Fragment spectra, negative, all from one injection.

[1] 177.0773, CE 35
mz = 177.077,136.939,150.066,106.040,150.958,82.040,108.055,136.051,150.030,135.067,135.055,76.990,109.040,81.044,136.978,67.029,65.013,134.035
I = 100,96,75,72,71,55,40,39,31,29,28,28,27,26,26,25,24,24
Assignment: Precursor loses HCN to 150.066, C2H2O to 135.067. By mass alone: 135.067 C5H11O4-. No formula scored well. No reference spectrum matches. It comes off at 19.8 min.

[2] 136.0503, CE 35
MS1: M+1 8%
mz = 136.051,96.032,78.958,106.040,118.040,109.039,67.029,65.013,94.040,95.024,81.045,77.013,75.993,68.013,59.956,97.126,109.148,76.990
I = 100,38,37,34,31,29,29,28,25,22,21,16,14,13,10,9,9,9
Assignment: Precursor loses H2O to 118.040, HCN to 109.039, CH2O to 106.040, C2H2O to 94.040. No formula scored well. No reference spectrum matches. It comes off at 19.6 min.

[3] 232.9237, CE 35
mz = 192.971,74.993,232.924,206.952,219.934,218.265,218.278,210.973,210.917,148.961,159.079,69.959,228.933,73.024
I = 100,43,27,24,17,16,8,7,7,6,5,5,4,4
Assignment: Likely inorganic or metal-containing ion. The spectrum may be mixed. It comes off at 20.2 min.

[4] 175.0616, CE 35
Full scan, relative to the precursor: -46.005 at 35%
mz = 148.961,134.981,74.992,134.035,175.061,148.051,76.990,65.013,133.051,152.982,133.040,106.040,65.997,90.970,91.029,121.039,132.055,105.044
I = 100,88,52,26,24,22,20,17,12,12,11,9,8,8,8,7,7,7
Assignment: Ion formula probably C7H11O5-. Some main peaks are unassigned, so the spectrum may be mixed. It comes off at 19.5 min.

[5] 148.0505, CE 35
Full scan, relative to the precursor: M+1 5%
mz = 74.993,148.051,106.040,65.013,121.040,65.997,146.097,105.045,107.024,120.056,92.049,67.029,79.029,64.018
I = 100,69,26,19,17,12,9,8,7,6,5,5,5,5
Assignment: Precursor loses HCN to 121.040, C2H2O to 106.040. No formula scored well. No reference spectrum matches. It comes off at 20.0 min.

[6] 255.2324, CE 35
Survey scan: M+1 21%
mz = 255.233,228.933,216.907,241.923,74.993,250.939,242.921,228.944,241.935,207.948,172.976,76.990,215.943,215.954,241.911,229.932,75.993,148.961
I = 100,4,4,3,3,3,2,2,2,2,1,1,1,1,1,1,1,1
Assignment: Composition C16H31O2-; not identified further. This scan alone may not settle the call. It comes off at 19.9 min.

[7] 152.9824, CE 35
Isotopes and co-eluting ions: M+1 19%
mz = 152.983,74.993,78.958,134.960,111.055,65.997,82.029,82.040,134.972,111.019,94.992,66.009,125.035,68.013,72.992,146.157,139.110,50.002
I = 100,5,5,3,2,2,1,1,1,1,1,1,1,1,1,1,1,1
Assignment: Precursor loses H2O to 134.972. No formula scored well. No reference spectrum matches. It comes off at 20.2 min.

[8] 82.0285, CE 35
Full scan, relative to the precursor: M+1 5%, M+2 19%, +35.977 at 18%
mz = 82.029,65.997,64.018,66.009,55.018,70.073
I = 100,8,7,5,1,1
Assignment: Precursor loses H2O to 64.018, HCN to 55.018. No formula scored well. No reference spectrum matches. It comes off at 20.0 min.

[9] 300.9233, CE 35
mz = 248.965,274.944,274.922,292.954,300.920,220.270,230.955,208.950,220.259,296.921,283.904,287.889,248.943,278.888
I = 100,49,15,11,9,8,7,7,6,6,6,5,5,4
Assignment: Likely inorganic or metal-containing ion. It comes off at 19.6 min.

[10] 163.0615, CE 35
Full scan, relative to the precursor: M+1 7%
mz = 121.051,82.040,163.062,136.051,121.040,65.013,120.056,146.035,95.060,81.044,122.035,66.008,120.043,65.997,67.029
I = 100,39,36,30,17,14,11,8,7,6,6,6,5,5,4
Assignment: Precursor loses HCN to 136.051, C2H2O to 121.051, HNCO to 120.056. By mass alone: 121.051 C4H9O4-. No formula scored well. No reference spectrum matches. It comes off at 20.0 min.

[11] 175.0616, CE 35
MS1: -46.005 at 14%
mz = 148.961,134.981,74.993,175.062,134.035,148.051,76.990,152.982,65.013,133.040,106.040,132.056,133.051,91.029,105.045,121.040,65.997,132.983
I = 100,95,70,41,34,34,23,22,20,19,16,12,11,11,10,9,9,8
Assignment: Ion formula probably C7H11O5-. Some main peaks are unassigned, so the spectrum may be mixed. It comes off at 20.1 min.

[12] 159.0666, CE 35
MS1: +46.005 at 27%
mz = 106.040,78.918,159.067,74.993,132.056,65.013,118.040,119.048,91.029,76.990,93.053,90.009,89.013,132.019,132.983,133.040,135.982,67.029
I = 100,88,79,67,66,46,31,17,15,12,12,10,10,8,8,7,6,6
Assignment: Precursor loses HCN to 132.056. No formula scored well. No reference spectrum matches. It comes off at 20.1 min.

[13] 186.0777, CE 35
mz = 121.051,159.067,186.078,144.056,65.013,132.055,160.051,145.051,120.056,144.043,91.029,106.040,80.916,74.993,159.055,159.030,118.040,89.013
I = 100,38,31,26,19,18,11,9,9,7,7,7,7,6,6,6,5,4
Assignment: Composition C9H8N5-; not identified further. This scan alone may not settle the call. It comes off at 19.7 min.

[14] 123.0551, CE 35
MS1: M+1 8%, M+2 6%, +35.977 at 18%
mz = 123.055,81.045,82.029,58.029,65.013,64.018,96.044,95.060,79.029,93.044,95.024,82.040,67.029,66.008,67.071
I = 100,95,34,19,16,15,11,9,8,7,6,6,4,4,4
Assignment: Precursor loses HCN to 96.044, C2H2O to 81.045. No formula scored well. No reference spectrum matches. It comes off at 19.6 min.

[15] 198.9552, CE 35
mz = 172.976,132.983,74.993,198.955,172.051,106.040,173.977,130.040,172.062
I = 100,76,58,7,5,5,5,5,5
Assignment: Likely inorganic or metal-containing ion. It comes off at 20.2 min.

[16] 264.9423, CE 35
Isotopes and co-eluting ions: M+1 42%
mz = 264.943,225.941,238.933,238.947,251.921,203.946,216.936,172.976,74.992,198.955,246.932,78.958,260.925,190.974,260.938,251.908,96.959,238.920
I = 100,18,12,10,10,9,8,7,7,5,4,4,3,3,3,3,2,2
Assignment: Likely inorganic or metal-containing ion. It comes off at 19.9 min.

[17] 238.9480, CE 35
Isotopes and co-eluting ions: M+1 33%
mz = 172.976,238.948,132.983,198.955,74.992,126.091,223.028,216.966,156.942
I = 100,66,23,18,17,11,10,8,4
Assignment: Likely inorganic or metal-containing ion. It comes off at 19.8 min.

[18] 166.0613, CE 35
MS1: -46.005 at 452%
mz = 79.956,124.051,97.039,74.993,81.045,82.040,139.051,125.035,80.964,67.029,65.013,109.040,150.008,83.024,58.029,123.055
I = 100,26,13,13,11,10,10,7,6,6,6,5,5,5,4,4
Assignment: Precursor loses HCN to 139.051, C2H2O to 124.051. No formula scored well. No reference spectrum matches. It comes off at 19.8 min.

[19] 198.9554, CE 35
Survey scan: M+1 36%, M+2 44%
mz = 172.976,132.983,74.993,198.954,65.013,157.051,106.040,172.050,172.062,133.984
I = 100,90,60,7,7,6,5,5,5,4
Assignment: Likely inorganic or metal-containing ion. It comes off at 19.6 min.

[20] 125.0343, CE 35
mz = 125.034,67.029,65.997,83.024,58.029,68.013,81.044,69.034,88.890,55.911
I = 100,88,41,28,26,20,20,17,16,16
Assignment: Precursor loses C2H2O to 83.024, CO2 to 81.044. No formula scored well. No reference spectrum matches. It comes off at 20.0 min.

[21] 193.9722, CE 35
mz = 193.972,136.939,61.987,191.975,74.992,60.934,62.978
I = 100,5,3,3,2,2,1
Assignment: Likely inorganic or metal-containing ion. This scan alone may not settle the call. It comes off at 19.9 min.

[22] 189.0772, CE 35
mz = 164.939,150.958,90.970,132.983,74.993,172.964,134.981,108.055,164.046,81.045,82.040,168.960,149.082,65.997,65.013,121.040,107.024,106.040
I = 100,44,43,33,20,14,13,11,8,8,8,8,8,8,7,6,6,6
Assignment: By mass alone: 149.082 C6H13O4-. No formula scored well. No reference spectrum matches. It comes off at 19.6 min.

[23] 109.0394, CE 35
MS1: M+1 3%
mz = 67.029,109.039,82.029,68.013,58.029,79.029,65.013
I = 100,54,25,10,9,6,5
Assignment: Precursor loses HCN to 82.029, C2H2O to 67.029. No formula scored well. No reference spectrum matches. It comes off at 20.0 min.

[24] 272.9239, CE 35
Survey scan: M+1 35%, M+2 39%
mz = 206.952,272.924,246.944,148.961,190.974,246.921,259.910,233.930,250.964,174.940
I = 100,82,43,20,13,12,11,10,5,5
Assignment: Likely inorganic or metal-containing ion. It comes off at 19.6 min.

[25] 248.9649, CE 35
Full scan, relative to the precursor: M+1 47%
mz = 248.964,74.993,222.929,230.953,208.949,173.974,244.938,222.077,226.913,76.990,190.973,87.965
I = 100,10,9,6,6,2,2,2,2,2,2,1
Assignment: Likely inorganic or metal-containing ion. It comes off at 19.7 min.

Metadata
MS platform: Q Exactive
Study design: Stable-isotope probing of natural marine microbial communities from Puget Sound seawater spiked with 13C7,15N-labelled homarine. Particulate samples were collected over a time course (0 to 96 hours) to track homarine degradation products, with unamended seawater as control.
Sample metadata: run type: pooled QC; method: HILIC negative mode DDA; chromatography: HILIC; SeQuant ZIC- pHILIC (150 x 2.1mm,5um); material: Marine particulate matter
Dataset: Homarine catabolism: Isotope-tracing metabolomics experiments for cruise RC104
